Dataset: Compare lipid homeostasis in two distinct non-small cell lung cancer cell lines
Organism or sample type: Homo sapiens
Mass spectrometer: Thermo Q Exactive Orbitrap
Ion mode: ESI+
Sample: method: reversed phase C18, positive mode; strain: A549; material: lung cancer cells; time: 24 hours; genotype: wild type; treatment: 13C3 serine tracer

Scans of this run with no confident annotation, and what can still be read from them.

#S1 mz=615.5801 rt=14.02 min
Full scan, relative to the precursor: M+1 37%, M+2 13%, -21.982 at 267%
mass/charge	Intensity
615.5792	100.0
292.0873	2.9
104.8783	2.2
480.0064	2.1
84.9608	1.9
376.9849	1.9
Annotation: Composition C38H76N2NaO2+; not identified further. Another ion of the same compound would help confirm this.

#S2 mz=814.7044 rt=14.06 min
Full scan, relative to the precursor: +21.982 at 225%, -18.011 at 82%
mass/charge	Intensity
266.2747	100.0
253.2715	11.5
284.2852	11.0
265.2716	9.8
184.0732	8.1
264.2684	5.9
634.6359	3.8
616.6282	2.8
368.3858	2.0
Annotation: Tentative composition C48H94NO8+. The selected precursor is its M+2 isotope peak.

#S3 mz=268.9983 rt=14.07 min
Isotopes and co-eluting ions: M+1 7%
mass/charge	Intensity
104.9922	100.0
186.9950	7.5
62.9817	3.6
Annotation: Probably not a sample metabolite as such: salt cluster ion, C6H9O6Na4+. Estimated probability 0.97.

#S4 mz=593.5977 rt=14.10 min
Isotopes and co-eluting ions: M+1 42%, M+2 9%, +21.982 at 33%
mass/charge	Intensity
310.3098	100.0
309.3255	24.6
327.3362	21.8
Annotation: [M+H]+ of C38H76N2O2; probably CCCCCCCCCCCCCCCCCC(=O)NCCNC(=O)CCCCCCCCCCCCCCCCC or a near isomer. Class: Fatty Acyls. Estimated probability 0.75.
Possible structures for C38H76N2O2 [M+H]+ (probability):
  CCCCCCCCCCCCCCCCCC(=O)NCCNC(=O)CCCCCCCCCCCCCCCCC 0.75
  not listed 0.25
Assigned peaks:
  309.3255 C20H41N2+
  310.3098 C20H40NO+
  327.3362 C20H43N2O+

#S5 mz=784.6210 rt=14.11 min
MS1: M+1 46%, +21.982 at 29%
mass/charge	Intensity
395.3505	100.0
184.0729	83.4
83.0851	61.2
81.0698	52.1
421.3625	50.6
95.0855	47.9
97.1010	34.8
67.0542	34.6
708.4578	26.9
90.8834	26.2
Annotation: Tentative composition C45H87NO7P+. Class: Glycerophospholipids. Estimated probability 0.76.
Assigned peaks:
  67.0542 C5H7+
  81.0698 C6H9+
  83.0851 C6H11+
  95.0855 C7H11+
  97.1010 C7H13+
  184.0729 C5H15NO4P+
  395.3505 C25H47O3+

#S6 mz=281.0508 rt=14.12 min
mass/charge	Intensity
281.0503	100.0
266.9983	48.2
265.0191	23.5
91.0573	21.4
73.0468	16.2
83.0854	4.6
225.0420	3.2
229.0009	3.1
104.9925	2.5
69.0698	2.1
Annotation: Reads as siloxane background ion. Estimated probability 0.95.

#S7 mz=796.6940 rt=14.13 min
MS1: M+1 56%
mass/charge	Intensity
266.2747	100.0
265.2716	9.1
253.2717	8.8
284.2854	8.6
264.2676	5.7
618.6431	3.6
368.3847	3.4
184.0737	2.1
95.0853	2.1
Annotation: Tentative composition C48H92NO7+. The selected precursor is its M+2 isotope peak.

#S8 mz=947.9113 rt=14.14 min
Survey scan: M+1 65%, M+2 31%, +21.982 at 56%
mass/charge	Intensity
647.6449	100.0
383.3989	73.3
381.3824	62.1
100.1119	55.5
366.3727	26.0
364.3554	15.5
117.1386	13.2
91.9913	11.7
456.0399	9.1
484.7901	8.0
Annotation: Low-mass fragments fit 117.1386 C6H17N2+, 100.1119 C6H14N+.

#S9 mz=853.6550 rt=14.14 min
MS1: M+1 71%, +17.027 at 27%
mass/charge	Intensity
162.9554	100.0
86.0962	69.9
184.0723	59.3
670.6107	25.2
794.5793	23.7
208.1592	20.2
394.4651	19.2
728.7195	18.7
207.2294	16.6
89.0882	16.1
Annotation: Likely the lipid SM 42:1;O2 (C47H95N2O6P, [M+K]+). Another ion of the same compound would help confirm this. Estimated probability 0.84.
Assigned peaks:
  86.0962 C5H12N+
  162.9554 C2H5KO4P+
  670.6107 C44H80NO3+
  794.5793 C44H86KNO6P+

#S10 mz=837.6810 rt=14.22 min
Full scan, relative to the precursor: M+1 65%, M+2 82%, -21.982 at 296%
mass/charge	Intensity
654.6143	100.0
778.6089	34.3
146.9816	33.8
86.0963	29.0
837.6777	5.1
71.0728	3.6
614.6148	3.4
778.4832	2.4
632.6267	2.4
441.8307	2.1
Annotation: Likely the lipid SM 42:1;O2 (C47H95N2O6P, [M+Na]+). Estimated probability 0.84.
Assigned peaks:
  86.0963 C5H12N+
  146.9816 C2H5NaO4P+
  654.6143 C42H81NNaO2+
  778.6089 C44H86NNaO6P+
  837.6777 C47H95N2NaO6P+ precursor

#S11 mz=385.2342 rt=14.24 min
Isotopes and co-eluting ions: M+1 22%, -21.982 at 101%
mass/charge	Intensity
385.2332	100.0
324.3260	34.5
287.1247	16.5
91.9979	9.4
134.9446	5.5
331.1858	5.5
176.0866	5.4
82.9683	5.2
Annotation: Tentative composition C22H34NaO4+. This scan alone may not settle the call.

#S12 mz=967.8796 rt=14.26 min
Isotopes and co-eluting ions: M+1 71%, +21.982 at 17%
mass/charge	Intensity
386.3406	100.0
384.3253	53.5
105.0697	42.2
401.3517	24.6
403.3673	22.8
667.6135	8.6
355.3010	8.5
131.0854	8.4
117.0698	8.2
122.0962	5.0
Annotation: Low-mass fragments fit 131.0854 C10H11+, 122.0962 C8H12N+, 117.0698 C9H9+, 105.0697 C8H9+.

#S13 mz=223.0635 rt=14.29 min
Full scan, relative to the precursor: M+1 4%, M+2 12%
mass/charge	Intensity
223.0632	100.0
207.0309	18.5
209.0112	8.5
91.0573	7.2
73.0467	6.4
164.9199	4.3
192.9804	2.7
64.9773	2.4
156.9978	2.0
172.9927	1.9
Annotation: Reads as siloxane background ion. Estimated probability 0.95.

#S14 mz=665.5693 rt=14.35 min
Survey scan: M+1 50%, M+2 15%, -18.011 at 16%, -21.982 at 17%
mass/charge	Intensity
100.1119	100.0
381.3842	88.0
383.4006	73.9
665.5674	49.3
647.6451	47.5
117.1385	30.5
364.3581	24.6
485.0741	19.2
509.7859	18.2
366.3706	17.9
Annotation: Low-mass fragments fit 117.1385 C6H17N2+, 100.1119 C6H14N+.

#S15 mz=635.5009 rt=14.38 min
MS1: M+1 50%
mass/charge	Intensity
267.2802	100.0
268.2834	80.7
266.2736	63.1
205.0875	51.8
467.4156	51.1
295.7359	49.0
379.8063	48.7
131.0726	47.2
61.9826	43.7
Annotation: Composition C37H72KO5+; not identified further. Another ion of the same compound would help confirm this. Much of the strong signal is not assigned to this ion.
